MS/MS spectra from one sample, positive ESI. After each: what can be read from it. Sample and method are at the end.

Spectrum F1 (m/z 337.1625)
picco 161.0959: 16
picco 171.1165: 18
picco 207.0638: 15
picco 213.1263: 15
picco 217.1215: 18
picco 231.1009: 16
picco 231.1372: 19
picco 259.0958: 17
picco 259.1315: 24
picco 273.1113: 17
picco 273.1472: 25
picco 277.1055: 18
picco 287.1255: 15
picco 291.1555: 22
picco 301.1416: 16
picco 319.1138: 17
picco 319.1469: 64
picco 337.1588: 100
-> Losses from the precursor: 2 H2O to 301.1416, CH2O2 + H2O to 273.1472. Fragments with one fitting formula: 171.1165 C13H15+. No confident formula. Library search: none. Retention 358 s.

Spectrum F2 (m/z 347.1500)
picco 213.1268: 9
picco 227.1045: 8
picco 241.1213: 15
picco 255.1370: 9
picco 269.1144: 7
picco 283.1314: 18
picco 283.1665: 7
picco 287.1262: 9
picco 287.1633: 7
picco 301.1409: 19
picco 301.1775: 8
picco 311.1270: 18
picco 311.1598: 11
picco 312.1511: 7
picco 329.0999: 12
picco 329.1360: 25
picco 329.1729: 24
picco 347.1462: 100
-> No confident formula. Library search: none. Retention 358 s.

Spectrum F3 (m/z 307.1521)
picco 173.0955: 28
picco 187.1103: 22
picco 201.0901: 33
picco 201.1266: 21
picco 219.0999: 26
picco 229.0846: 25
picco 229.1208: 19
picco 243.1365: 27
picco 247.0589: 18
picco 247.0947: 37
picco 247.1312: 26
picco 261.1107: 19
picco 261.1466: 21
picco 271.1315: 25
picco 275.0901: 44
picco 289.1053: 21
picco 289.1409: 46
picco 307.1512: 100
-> The ion is C17H23O5+. Confidence 1.00. Retention 360 s.
Peaks:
307.1512: C17H23O5+ (precursor)
271.1315: C17H19O3+ (loss of 2 H2O)
261.1466: C16H21O3+ (loss of CH2O2)
261.1107: C15H17O4+ (loss of C2H6O)
247.1312: C15H19O3+ (loss of C2H4O2)
247.0947: C14H15O4+ (loss of C3H8O)
243.1365: C16H19O2+ (loss of CH2O2 + H2O)
229.1208: C15H17O2+ (loss of C2H6O3)
229.0846: C14H13O3+ (loss of C3H10O2)
219.0999: C13H15O3+ (loss of C4H8O2)
201.1266: C14H17O+
201.0901: C13H13O2+
187.1103: C13H15O+
173.0955: C12H13O+

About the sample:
Source given for the study: environmental samples
Instrument: Q Exactive
Study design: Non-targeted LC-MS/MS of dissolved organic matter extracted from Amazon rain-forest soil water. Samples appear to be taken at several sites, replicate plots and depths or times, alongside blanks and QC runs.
Setting: Amazon rain-forest soil
Extract: solid phase extraction (PPL), methanol
Method: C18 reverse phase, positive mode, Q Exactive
Material: soil dissolved organic matter
Dataset: Soil DOM
Keywords: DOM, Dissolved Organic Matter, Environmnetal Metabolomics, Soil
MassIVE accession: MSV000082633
